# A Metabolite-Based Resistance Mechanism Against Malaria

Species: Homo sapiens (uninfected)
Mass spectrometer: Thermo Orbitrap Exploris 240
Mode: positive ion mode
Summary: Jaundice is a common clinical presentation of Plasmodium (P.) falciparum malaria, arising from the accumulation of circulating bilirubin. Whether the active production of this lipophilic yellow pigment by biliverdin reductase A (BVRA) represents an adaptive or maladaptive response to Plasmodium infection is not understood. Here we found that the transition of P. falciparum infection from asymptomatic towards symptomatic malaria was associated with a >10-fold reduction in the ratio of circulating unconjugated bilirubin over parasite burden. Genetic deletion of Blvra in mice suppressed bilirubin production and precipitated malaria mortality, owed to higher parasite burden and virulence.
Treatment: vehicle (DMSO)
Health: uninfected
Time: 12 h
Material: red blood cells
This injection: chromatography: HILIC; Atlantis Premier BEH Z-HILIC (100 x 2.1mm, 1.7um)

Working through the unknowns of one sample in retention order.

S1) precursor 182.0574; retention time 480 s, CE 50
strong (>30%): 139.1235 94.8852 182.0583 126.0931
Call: Composition C7H13KNO2+; not identified further. Another ion of the same compound would help confirm this. Much of the strong signal is not assigned to this ion. The spectrum may be mixed.

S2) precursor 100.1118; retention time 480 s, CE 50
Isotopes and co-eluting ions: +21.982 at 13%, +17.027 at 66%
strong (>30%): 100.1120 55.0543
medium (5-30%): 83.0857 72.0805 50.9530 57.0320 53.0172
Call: Mass differences fit NH3 to 83.0857, C2H4 to 72.0805, C2H7N to 55.0543. C6H14N+; most likely C6H13N as [M+H]+. No structure assigned.
Candidates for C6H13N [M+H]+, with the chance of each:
Cyclohexylamine, NC1CCCCC1 (0.12)
2,2,3,3-tetramethylaziridine, CC1(C)NC1(C)C (0.04)
other (0.84)

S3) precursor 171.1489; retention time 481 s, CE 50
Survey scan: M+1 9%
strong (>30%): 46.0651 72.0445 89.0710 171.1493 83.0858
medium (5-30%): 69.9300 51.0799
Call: Likely 3-Cyclohexyl-1,1-dimethylurea, CN(C)C(=O)NC1CCCCC1 (C9H18N2O, [M+H]+).
Candidates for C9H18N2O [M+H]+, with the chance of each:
3-Cyclohexyl-1,1-dimethylurea, CN(C)C(=O)NC1CCCCC1 (0.90)
other (0.10)

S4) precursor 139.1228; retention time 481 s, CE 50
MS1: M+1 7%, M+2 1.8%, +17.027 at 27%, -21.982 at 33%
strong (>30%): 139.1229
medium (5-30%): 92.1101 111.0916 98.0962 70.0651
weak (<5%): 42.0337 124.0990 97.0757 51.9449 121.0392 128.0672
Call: Mass differences fit C2H4 to 111.0916, C3H6 to 97.0757. Composition C8H15N2+; not identified further.

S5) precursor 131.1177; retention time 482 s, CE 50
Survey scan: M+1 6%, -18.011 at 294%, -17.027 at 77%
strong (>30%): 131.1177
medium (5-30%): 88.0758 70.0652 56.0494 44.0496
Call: C6H15N2O+; most likely C6H14N2O as [M+H]+. No structure assigned.
Candidates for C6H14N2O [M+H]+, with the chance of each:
1-Piperazineethanol, OCCN1CCNCC1 (0.10)
other (0.90)

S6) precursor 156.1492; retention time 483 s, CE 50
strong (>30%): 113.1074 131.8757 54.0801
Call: C8H18N3+; most likely C8H17N3 as [M+H]+. No structure assigned. The spectrum may be mixed.

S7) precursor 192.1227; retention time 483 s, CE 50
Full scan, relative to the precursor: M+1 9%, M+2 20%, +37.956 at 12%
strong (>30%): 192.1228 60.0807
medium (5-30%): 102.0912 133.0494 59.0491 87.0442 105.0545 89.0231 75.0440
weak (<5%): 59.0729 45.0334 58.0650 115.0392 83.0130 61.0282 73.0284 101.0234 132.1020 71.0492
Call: Mass differences fit C3H9N to 133.0494, C5H8O4 to 60.0807. C8H18NO4+; most likely C8H18NO4 as [M]+. No structure assigned.
Candidates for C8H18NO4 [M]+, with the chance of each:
COC(C(=O)O)C(O)C[N+](C)(C)C (in silico) (0.15)
COC(=O)C(O)C(O)C[N+](C)(C)C (in silico) (0.04)
other (0.81)

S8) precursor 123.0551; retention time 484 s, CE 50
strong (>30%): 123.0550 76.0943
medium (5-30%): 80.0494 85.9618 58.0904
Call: Mass differences fit HNCO to 80.0494. Best ion formula, uncertain: C6H7N2O+. The spectrum may be mixed.

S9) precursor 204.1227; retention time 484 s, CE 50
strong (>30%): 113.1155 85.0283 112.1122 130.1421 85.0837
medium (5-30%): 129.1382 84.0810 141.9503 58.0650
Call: Composition C9H18NO4+; not identified further. Much of the strong signal is not assigned to this ion. The spectrum may be mixed.

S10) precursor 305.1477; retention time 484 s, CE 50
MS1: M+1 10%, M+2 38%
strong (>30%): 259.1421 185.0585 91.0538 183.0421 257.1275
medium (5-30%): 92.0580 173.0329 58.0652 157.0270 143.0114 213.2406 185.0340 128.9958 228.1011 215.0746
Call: Mass differences fit CH2O2 to 259.1421. Fragments with one fitting formula: 91.0538 C7H7+, 58.0652 C3H8N+. Commonly read as 91.0538 (benzyl or tropylium), though other structures fit. No formula scored well. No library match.

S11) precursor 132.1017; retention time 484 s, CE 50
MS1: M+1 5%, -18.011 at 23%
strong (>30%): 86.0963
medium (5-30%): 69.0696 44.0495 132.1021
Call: Mass differences fit CH2O2 to 86.0963. Fragments: 86.0963 C5H12N+, 69.0696 C5H9+. [M+H]+ of C6H13NO2; probably Leucine, CC(C)CC(N)C(=O)O or a near isomer.
Candidates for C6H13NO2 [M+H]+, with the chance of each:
Leucine, CC(C)CC(N)C(=O)O (0.82)
other (0.18)

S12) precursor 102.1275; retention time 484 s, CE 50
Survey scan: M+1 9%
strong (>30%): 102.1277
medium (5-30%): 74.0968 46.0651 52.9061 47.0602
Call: Mass differences fit C2H4 to 74.0968, C4H8 to 46.0651. Tentatively Triethylamine, CCN(CC)CC (C6H15N, [M+H]+).
Candidates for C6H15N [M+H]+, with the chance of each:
Triethylamine, CCN(CC)CC (0.51)
hexylamine, CCCCCCN (0.07)
other (0.42)

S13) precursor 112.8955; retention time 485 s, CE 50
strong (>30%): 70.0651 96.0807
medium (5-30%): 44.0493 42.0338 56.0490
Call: No formula scored well. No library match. The spectrum may be mixed.

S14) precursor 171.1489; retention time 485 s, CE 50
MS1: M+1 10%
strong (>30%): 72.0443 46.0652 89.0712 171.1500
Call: Peaks explained: 89.0712 C3H9N2O+, 72.0443 C3H6NO+, 46.0652 C2H8N+. C9H19N2O+; most likely C9H18N2O as [M+H]+. No structure assigned.
Candidates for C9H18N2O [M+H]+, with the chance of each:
3-Cyclohexyl-1,1-dimethylurea, CN(C)C(=O)NC1CCCCC1 (0.15)
other (0.85)

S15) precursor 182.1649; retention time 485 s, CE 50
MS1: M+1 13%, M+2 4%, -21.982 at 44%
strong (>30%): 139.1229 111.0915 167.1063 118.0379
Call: C10H20N3+; most likely C10H19N3 as [M+H]+. No structure assigned.

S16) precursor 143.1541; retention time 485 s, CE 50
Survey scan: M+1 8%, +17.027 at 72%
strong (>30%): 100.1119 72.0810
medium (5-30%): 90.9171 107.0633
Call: C8H19N2+; most likely C8H18N2 as [M+H]+. No structure assigned.

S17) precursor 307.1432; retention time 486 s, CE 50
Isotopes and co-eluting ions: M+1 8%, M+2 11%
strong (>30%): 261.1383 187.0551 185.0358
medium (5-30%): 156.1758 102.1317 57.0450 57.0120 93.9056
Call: Mass differences fit CH2O2 to 261.1383. Fragments with one fitting formula: 57.0450 C2H5N2+. No formula scored well. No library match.

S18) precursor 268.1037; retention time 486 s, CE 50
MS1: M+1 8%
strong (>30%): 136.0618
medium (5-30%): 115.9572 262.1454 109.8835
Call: Mass differences fit C5H8O4 to 136.0618. Best ion formula, uncertain: C10H14N5O4+.
Candidates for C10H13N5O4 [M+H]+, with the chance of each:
2-(hydroxymethyl)-5-(2-imino-1H-purin-9-yl)oxolane-3,4-diol, N=c1nc2c(c[nH]1)ncn2C1OC(CO)C(O)C1O (0.15)
Adenosine, Nc1ncnc2c1ncn2C1OC(CO)C(O)C1O (0.04)
2-(6-aminopurin-9-yl)oxane-3,4,5-triol, Nc1ncnc2c1ncn2C1OCC(O)C(O)C1O (0.04)
other (0.77)

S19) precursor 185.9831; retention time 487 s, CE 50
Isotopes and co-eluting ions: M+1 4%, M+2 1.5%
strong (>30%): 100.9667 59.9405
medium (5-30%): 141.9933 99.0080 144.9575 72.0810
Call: Reads as inorganic or metal-containing ion.
